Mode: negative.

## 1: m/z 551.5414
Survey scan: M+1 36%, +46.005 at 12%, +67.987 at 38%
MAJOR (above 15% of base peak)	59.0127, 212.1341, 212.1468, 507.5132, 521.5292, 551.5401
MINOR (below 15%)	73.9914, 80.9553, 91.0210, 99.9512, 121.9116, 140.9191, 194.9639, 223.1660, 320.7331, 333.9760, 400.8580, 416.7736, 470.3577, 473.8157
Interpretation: Ion formula C36H71O3-; adduct and structure open. This scan alone may not settle the call. RT = 23.0 min CE 30.

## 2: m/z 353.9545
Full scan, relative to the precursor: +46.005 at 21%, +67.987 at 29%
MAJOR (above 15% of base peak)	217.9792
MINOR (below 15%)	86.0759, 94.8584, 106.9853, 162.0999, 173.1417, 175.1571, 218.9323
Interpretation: Reads as inorganic or metal-containing ion. RT = 23.0 min CE 30.

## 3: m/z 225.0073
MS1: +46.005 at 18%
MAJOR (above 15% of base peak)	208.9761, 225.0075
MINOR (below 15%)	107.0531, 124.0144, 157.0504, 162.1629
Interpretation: Tentative formulas, best first: C9H6ClN2O3-, score 0.12. RT = 23.0 min CE 30.

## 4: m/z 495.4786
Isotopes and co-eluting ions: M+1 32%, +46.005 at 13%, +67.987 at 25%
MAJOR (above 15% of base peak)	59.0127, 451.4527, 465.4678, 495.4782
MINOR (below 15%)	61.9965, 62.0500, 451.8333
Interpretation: Ion formula C32H63O3-; adduct and structure open. RT = 23.1 min CE 30.

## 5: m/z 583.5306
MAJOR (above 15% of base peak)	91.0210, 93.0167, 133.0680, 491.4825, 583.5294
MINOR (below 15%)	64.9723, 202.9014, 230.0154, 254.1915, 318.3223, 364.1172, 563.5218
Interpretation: Best ion formula, uncertain: C36H71O5-. This ion alone may not settle the call. The spectrum may be mixed. RT = 23.1 min CE 30.

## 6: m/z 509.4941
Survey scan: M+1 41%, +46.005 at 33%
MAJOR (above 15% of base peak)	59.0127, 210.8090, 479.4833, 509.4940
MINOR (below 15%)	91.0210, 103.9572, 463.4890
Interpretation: Best ion formula, uncertain: C33H65O3-. RT = 23.1 min CE 30.

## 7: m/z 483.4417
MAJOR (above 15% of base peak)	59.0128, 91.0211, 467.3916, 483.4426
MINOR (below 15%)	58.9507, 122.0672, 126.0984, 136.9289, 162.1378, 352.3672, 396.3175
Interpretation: Best ion formula, uncertain: C30H59O4-. This scan alone may not settle the call. The spectrum may be mixed. RT = 23.1 min CE 30.

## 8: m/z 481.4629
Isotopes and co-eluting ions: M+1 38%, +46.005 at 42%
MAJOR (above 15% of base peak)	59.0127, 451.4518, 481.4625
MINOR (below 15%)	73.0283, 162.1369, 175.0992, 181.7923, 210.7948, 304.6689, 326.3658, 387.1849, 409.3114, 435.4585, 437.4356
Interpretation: Ion formula C31H61O3-; adduct and structure open. RT = 23.1 min CE 30.

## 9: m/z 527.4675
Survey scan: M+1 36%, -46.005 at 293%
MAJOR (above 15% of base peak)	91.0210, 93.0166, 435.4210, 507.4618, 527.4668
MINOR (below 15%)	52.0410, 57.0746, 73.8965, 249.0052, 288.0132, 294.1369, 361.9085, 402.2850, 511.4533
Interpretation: Best ion formula, uncertain: C32H63O5-. This ion alone may not settle the call. RT = 23.1 min CE 30.

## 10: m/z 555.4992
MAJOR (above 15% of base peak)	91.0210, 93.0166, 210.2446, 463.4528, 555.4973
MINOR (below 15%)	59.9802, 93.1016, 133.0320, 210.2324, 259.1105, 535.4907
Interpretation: Best ion formula, uncertain: C34H67O5-. This ion alone may not settle the call. Some main peaks are unassigned, so the spectrum may be mixed. The spectrum may be mixed. RT = 23.1 min CE 30.

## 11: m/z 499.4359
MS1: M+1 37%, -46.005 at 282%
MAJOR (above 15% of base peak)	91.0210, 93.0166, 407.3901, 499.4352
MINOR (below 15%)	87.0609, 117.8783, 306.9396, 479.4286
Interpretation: Best ion formula, uncertain: C30H59O5-. This ion alone may not settle the call. RT = 23.1 min CE 30.

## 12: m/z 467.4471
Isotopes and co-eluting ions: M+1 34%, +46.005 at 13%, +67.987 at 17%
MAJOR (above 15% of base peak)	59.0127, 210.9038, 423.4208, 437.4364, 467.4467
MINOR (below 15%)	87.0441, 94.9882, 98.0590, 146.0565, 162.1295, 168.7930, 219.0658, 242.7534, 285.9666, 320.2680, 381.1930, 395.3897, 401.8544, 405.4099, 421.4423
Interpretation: Ion formula C30H59O3-; adduct and structure open. RT = 23.1 min CE 30.

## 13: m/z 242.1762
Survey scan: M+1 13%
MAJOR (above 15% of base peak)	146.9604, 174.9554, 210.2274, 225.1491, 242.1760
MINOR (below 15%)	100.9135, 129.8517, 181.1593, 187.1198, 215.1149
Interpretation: Best ion formula, uncertain: C13H24NO3-. The call may need more than this one scan. Some main peaks are unassigned, so the spectrum may be mixed. RT = 23.1 min CE 30.

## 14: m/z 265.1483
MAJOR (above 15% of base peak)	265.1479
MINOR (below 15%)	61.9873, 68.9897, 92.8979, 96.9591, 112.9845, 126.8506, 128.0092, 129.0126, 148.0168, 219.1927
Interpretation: Ion formula C12H25O4S-; adduct and structure open. The spectrum may be mixed. RT = 23.1 min CE 30.

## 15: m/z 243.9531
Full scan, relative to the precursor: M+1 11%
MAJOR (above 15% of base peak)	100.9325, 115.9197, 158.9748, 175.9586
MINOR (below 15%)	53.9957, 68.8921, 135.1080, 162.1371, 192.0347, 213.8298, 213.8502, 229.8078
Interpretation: Reads as inorganic or metal-containing ion. RT = 23.1 min CE 30.

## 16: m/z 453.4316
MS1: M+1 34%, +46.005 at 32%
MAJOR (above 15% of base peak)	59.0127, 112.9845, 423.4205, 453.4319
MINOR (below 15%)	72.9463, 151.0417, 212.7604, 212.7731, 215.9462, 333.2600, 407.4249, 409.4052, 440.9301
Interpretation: Ion formula C29H57O3-; adduct and structure open. RT = 23.2 min CE 30.

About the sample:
Mass spectrometer: Thermo Q Exactive HF-X Orbitrap
Sample: run type: pooled QC; method: reversed phase C30, polarity switching; sample source: Plasma VLDL Fraction; sec fraction: QC Pool; material: Blood (plasma); chromatography: Reversed phase; Thermo Accucore C30 (150 x 2.1 mm, 2.6 µm)
Data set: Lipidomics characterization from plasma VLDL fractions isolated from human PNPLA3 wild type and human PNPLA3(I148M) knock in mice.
